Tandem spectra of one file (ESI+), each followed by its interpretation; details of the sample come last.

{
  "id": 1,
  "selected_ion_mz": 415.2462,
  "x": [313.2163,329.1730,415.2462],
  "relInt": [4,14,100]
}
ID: Ion C23H36NaO5+, likely [M+Na]+ of C23H36O5; structure open. A better scan would help confirm this. Estimated probability 0.86. Retention time: 488 s.
Annotated peaks: 415.2462: C23H36NaO5+ (precursor) | 329.1730: C18H26NaO4+ (C5H10O lost)

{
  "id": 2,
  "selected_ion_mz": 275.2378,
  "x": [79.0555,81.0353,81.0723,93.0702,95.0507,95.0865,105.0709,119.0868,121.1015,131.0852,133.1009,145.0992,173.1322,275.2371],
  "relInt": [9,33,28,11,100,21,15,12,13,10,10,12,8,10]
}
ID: Ion formula probably C19H31O+. This spectrum alone may not be enough to confirm it. Much of the strong signal is not assigned to this ion. Retention time: 490 s.

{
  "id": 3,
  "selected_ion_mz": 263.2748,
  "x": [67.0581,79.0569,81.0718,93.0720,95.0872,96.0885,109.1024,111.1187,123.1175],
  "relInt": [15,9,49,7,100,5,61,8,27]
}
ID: Fragments with one fitting formula: 123.1175 C9H15+, 109.1024 C8H13+. Formula: undetermined. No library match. Retention time: 493 s.

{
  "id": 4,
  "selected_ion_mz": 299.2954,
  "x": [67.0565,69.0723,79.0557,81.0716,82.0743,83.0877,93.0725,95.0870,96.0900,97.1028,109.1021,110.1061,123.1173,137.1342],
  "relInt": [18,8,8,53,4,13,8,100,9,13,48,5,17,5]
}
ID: Ion C19H39O2+, likely [M+H]+ of C19H38O2; structure open. A better scan would help confirm this. Estimated probability 0.90. Retention time: 493 s.
Annotated peaks: 137.1342: C10H17+ | 123.1173: C9H15+ | 109.1021: C8H13+ | 95.0870: C7H11+
Chance of each structure for C19H38O2 [M+H]+: 0.10 10-hydroxynonadecan-2-one, CCCCCCCCCC(O)CCCCCCCC(C)=O | 0.03 11-hydroxynonadecan-2-one, CCCCCCCCC(O)CCCCCCCCC(C)=O | 0.87 other

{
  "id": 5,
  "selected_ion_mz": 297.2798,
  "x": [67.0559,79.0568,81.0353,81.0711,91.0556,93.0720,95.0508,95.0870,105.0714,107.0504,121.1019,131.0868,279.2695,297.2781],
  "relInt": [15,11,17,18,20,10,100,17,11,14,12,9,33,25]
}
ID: Ion formula probably C19H37O2+. This spectrum alone may not be enough to confirm it. Retention time: 502 s.

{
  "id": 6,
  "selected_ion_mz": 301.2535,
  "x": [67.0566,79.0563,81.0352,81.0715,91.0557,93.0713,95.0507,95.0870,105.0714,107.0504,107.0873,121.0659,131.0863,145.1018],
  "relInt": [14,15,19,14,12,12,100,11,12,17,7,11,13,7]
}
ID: Fragments with one fitting formula: 145.1018 C11H13+, 131.0863 C10H11+, 121.0659 C8H9O+, 107.0504 C7H7O+, 93.0713 C7H9+. Formula: undetermined. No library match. Retention time: 503 s.

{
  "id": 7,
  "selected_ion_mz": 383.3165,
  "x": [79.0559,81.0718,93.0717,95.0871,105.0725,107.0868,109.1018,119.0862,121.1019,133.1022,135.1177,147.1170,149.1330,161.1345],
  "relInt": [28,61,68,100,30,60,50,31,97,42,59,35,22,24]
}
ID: Ion C23H43O4+, likely [M+H]+ of C23H42O4; structure open. Estimated probability 0.96. Retention time: 514 s.
Annotated peaks: 149.1330: C11H17+ | 147.1170: C11H15+ | 135.1177: C10H15+ | 133.1022: C10H13+ | 121.1019: C9H13+ | 119.0862: C9H11+ | 109.1018: C8H13+ | 107.0868: C8H11+

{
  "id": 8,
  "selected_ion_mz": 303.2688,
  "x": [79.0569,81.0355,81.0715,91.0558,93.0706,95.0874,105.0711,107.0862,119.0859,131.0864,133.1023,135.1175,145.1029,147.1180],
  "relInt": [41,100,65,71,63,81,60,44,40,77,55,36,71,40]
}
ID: Composition C21H35O+; not identified further. Estimated probability 0.99. Retention time: 516 s.
Annotated peaks: 147.1180: C11H15+ | 145.1029: C11H13+ | 135.1175: C10H15+ | 133.1023: C10H13+ | 131.0864: C10H11+ | 119.0859: C9H11+ | 107.0862: C8H11+ | 105.0711: C8H9+ | 93.0706: C7H9+

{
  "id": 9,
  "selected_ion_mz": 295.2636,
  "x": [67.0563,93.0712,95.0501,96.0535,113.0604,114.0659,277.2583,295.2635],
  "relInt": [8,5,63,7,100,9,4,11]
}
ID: Ion C19H35O2+, likely [M+H]+ of C19H34O2; structure open. Estimated probability 0.71. Retention time: 523 s.
Annotated peaks: 295.2635: C19H35O2+ (precursor) | 113.0604: C6H9O2+ | 95.0501: C6H7O+ | 93.0712: C7H9+
Chance of each structure for C19H34O2 [M+H]+: 0.18 tridecyl (2E,4E)-hexa-2,4-dienoate, CC=CC=CC(=O)OCCCCCCCCCCCCC | 0.82 other

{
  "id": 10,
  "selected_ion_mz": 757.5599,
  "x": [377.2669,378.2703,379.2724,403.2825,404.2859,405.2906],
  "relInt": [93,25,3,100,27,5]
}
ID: Ranked ion formulas (unconfirmed): C41H77N2O10+ (score 0.13, explains 96%). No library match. Retention time: 523 s.

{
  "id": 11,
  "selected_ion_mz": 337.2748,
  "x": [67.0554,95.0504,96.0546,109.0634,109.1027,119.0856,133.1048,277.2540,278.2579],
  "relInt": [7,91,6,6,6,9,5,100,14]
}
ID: Ion C21H37O3+, likely [M+H]+ of C21H36O3; structure open. Estimated probability 0.75. Retention time: 525 s.
Annotated peaks: 277.2540: C19H33O+ (C2H4O2 lost) | 119.0856: C9H11+ | 109.1027: C8H13+ | 95.0504: C6H7O+ | 67.0554: C5H7+
Chance of each structure for C21H36O3 [M+H]+: 0.20 CCCCCCCCCCCCCCc1ccc(CC(=O)OC)o1 (in silico) | 0.05 [(16E)-4-oxononadeca-16,18-dienyl] acetate, C=CC=CCCCCCCCCCCCC(=O)CCCOC(C)=O | 0.75 other

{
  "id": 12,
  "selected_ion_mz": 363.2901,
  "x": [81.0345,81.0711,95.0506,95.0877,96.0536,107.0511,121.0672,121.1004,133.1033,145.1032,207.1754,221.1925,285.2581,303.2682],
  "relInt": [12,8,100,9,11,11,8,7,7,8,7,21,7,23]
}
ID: Mass differences fit C2H4O2 to 303.2682. Fragments with one fitting formula: 81.0711 C6H9+, 81.0345 C5H5O+. Formula: undetermined. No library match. Retention time: 530 s.

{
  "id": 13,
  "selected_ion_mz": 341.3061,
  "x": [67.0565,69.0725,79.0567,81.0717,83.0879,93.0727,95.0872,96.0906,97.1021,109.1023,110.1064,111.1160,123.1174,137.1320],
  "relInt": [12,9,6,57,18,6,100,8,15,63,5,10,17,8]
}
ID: Ion formula probably C21H41O3+. A better scan would help confirm this. Much of the strong signal is not assigned to this ion. Retention time: 532 s.

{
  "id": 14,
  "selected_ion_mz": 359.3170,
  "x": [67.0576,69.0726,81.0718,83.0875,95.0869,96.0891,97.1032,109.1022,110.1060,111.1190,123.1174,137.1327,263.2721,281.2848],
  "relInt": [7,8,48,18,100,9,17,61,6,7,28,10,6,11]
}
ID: Fragments with one fitting formula: 137.1327 C10H17+, 123.1174 C9H15+, 109.1022 C8H13+, 95.0869 C7H11+. Formula: undetermined. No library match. Retention time: 533 s.

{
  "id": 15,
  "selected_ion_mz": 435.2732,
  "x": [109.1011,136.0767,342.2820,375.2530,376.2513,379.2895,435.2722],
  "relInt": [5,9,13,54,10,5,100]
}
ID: Ion formula probably C23H40NaO6+. Estimated probability 0.83. Retention time: 536 s.
Annotated peaks: 435.2722: C23H40NaO6+ (precursor) | 375.2530: C21H36NaO4+ (C2H4O2 lost) | 109.1011: C8H13+
Chance of each structure for C23H40O6 [M+Na]+: 0.13 COC1CCC(C)(OC(C)=O)C2OC(CC1(C)O)C1C2C(C(C)C)CCC1(C)O | 0.04 hirsutalin P, COC1CCC(C)(O)C2OC(CC1(C)O)C1C2C(C(C)C)CCC1(C)OC(C)=O | 0.83 other

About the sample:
Source given for the study: food metagenome
MS platform: maXis
This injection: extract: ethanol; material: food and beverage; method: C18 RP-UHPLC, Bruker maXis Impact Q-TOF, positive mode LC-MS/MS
Study: Global Foodomics dataset 3500
Repository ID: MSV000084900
